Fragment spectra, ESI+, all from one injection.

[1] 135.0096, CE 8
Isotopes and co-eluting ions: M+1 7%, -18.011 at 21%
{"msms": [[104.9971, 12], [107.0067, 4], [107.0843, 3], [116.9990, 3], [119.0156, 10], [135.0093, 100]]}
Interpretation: Mass differences fit H2O to 116.9990. No confident formula. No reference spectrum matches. RT = 18.7 min

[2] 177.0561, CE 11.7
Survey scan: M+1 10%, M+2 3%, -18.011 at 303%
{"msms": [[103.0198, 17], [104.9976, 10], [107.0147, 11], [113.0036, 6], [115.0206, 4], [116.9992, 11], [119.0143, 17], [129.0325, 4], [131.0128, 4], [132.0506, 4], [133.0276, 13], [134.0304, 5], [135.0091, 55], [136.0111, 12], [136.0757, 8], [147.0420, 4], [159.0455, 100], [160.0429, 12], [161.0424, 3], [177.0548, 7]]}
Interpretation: Reads as aluminium adduct ion (AlC5H12NO4+). RT = 18.7 min

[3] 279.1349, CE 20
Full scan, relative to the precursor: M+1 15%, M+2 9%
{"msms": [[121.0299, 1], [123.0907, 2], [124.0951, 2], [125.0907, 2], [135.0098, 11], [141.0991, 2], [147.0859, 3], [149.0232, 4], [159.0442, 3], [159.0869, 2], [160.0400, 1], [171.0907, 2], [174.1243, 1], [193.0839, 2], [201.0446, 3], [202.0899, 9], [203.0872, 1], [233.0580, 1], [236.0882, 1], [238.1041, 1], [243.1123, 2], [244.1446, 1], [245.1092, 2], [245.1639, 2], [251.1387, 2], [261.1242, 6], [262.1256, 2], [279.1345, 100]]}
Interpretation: Mass differences fit H2O to 261.1242, CO to 251.1387. Small ions: 123.0907 C7H11N2+. No confident formula. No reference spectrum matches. RT = 18.7 min

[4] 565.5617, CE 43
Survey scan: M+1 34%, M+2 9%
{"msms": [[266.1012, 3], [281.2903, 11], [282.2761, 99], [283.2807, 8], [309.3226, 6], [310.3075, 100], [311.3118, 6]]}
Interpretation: Likely N-[2-(hexadecanoylamino)ethyl]octadecanamide, CCCCCCCCCCCCCCCCCC(=O)NCCNC(=O)CCCCCCCCCCCCCCC or a close isomer (C36H72N2O2, [M+H]+). RT = 18.7 min.
Fragment ions: 310.3075 = C20H40NO+; 309.3226 = C20H41N2+; 282.2761 = C18H36NO+
Ranked candidates for C36H72N2O2 [M+H]+: N-[2-(hexadecanoylamino)ethyl]octadecanamide, CCCCCCCCCCCCCCCCCC(=O)NCCNC(=O)CCCCCCCCCCCCCCC 0.72; not listed 0.28

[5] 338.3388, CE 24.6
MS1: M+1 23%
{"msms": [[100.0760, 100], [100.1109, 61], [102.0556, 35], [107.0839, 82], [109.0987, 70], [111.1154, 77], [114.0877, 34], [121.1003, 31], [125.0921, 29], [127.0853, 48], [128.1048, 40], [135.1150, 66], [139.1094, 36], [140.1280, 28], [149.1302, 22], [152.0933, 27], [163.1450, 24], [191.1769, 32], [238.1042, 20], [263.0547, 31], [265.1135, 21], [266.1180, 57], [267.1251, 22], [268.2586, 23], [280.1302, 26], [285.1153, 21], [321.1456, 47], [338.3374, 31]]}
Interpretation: Tentative composition C22H44NO+. Much of the strong signal is not assigned to this ion. RT = 18.7 min

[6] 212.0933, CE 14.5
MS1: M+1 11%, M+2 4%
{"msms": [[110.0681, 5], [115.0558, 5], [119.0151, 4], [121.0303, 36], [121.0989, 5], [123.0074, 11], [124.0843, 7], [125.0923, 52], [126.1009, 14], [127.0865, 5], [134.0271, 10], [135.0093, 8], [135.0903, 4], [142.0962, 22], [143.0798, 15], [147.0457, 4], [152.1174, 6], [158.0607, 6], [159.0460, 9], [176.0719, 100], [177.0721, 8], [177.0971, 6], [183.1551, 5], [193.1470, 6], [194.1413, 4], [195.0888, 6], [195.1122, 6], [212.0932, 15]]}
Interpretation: Mass differences fit 2 H2O to 176.0719, C3H9NO2 to 121.0303. Small ions: 126.1009 C6H12N3+. No confident formula. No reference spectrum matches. RT = 18.7 min

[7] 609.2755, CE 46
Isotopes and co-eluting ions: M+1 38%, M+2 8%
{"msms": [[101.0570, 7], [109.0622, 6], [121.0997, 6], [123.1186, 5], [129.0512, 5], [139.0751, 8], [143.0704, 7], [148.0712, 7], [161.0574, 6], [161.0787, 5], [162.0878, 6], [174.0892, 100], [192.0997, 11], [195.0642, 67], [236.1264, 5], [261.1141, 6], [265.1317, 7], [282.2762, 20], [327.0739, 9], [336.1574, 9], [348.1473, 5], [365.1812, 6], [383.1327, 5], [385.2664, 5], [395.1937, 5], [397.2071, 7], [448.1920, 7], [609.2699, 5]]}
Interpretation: Likely Reserpine, COC(=O)C1C2CC3c4[nH]c5cc(OC)ccc5c4CCN3CC2CC(OC(=O)c2cc(OC)c(OC)c(OC)c2)C1OC (C33H40N2O9, [M+H]+). RT = 18.8 min.
Fragment ions: 609.2699 = C33H41N2O9+ (precursor); 448.1920 = C23H30NO8+; 397.2071 = C23H29N2O4+; 365.1812 = C22H25N2O3+; 327.0739 = C20H11N2O3+; 265.1317 = C17H17N2O+; 236.1264 = C13H18NO3+; 192.0997 = C11H14NO2+; 174.0892 = C11H12NO+; 161.0787 = C7H13O4+; 161.0574 = C10H9O2+; 121.0997 = C9H13+
Ranked candidates for C33H40N2O9 [M+H]+: Reserpine, COC(=O)C1C2CC3c4[nH]c5cc(OC)ccc5c4CCN3CC2CC(OC(=O)c2cc(OC)c(OC)c(OC)c2)C1OC 0.75; Methoserpidine, COC(=O)C1C2CC3c4[nH]c5ccc(OC)cc5c4CCN3CC2CC(OC(=O)c2cc(OC)c(OC)c(OC)c2)C1OC 0.19; COC(=O)C1C(OC)C(OC(=O)c2cc(OC)c(OC)c(OC)c2)CC2CCN3CCc4c([nH]c5cc(OC)ccc45)C3C21 0.04; not listed 0.02

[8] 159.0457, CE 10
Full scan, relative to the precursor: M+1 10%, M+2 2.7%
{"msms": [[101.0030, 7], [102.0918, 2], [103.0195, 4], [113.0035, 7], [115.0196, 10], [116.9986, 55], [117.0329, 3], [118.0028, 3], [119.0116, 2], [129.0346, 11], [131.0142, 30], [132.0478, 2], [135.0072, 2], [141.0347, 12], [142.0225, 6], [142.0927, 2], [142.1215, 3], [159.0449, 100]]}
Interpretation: Mass differences fit H2O to 141.0347, C2H4 to 131.0142, CH2O to 129.0346, C3H6 to 116.9986. No confident formula. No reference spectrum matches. RT = 18.8 min

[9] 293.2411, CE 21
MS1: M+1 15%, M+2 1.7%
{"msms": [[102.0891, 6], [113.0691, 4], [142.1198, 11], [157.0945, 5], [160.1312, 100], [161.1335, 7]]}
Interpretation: Tentatively Edetol, CC(O)CN(CCN(CC(C)O)CC(C)O)CC(C)O (C14H32N2O4, [M+H]+). This spectrum alone may not be enough to confirm it. RT = 18.8 min.
Fragment ions: 160.1312 = C8H18NO2+
Ranked candidates for C14H32N2O4 [M+H]+: Edetol, CC(O)CN(CCN(CC(C)O)CC(C)O)CC(C)O 0.60; not listed 0.40

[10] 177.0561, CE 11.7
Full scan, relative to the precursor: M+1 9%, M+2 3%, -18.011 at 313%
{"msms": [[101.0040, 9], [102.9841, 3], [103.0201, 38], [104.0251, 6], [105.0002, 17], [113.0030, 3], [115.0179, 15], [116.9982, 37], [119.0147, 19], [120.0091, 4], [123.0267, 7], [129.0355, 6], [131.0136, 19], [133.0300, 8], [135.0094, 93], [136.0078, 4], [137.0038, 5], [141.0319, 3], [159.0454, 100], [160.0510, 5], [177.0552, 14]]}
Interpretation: Reads as aluminium adduct ion (AlC5H12NO4+). RT = 18.8 min

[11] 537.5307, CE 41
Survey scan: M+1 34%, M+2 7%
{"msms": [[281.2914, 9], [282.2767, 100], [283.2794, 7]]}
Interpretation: [M+H]+ of C34H68N2O2; a weak lead is N-[2-(hexadecanoylamino)ethyl]hexadecanamide, CCCCCCCCCCCCCCCC(=O)NCCNC(=O)CCCCCCCCCCCCCCC or something close to it. Class: Fatty Acyls. RT = 18.8 min.
Fragment ions: 282.2767 = C18H36NO+; 281.2914 = C18H37N2+
Ranked candidates for C34H68N2O2 [M+H]+: N-[2-(hexadecanoylamino)ethyl]hexadecanamide, CCCCCCCCCCCCCCCC(=O)NCCNC(=O)CCCCCCCCCCCCCCC 0.66; not listed 0.34

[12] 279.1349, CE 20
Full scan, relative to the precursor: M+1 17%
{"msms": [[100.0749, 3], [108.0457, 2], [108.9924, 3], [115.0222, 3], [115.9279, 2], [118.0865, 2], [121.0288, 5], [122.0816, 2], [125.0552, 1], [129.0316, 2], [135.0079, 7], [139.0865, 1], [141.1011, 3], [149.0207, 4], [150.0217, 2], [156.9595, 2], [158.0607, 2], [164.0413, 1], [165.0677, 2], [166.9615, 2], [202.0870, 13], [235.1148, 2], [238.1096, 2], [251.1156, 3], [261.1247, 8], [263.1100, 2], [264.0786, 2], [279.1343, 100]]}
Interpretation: Mass differences fit H2O to 261.1247. Small ions: 141.1011 C7H13N2O+, 100.0749 C5H10NO+. No confident formula. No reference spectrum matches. RT = 18.8 min

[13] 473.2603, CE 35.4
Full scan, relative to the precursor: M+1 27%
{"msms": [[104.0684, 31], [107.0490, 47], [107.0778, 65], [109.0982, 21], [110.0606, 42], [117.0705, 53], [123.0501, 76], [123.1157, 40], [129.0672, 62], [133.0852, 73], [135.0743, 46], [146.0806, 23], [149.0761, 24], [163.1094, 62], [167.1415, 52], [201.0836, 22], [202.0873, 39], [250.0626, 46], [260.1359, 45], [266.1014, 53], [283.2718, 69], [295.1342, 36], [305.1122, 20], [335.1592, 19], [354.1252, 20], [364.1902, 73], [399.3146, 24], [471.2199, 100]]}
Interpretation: Small ions: 167.1415 C11H19O+, 123.1157 C9H15+. No confident formula. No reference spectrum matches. RT = 18.9 min

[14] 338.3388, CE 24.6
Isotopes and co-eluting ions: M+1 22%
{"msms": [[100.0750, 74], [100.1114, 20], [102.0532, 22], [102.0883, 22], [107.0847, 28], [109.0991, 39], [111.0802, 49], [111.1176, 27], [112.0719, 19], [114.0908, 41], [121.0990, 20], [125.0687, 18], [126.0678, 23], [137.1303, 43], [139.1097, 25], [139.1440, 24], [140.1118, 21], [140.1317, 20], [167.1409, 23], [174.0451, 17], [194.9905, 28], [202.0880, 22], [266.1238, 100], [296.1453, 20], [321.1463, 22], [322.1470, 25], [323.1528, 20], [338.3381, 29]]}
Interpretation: The ion is C22H44NO+. This scan alone may not settle the call. Much of the strong signal is not assigned to this ion. RT = 18.9 min

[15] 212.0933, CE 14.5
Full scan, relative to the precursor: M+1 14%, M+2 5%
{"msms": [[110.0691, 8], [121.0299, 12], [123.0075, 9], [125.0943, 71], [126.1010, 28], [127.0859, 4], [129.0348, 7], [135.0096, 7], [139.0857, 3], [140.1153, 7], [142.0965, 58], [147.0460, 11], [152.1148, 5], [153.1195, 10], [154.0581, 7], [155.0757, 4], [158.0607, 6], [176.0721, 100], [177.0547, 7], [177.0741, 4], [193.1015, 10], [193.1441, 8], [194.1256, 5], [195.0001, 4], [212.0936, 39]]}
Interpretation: Mass differences fit 2 H2O to 176.0721, C3H9NO2 to 121.0299. Small ions: 126.1010 C6H12N3+. No confident formula. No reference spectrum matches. RT = 18.9 min

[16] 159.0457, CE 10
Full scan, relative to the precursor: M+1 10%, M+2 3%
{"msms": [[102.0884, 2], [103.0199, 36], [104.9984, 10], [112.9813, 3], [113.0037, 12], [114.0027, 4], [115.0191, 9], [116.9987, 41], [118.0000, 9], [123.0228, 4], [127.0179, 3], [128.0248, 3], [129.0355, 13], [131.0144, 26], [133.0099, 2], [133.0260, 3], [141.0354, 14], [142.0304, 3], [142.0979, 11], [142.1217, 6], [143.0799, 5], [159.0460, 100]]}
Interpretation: Mass differences fit H2O to 141.0354, C2H4 to 131.0144, CH2O to 129.0355, C3H6 to 116.9987. No confident formula. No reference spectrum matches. RT = 18.9 min

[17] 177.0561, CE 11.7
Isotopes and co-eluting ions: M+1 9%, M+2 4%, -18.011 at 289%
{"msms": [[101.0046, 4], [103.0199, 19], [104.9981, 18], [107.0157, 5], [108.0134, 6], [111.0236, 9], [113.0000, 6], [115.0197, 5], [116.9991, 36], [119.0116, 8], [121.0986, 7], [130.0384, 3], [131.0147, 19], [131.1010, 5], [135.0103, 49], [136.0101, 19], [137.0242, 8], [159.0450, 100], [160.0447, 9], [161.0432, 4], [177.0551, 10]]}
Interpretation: Reads as aluminium adduct ion (AlC5H12NO4+). RT = 18.9 min

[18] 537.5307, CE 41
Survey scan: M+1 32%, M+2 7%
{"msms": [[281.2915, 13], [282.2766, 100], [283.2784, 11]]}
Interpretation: [M+H]+ of C34H68N2O2; a weak lead is N-[2-(hexadecanoylamino)ethyl]hexadecanamide, CCCCCCCCCCCCCCCC(=O)NCCNC(=O)CCCCCCCCCCCCCCC or something close to it. RT = 19.0 min.
Fragment ions: 282.2766 = C18H36NO+; 281.2915 = C18H37N2+
Ranked candidates for C34H68N2O2 [M+H]+: N-[2-(hexadecanoylamino)ethyl]hexadecanamide, CCCCCCCCCCCCCCCC(=O)NCCNC(=O)CCCCCCCCCCCCCCC 0.67; not listed 0.33

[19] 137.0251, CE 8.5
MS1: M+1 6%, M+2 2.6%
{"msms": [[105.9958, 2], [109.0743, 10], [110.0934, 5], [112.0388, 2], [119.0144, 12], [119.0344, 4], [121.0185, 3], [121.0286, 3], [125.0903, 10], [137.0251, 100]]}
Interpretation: Mass differences fit H2O to 119.0144. No confident formula. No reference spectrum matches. RT = 19.0 min

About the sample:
Sample origin: Homo sapiens
Instrument: Agilent 6550 QTOF
This injection: material: follicular fluid; method: HILIC positive mode; sample source: Follicular fluid; fertility status: Control
Study: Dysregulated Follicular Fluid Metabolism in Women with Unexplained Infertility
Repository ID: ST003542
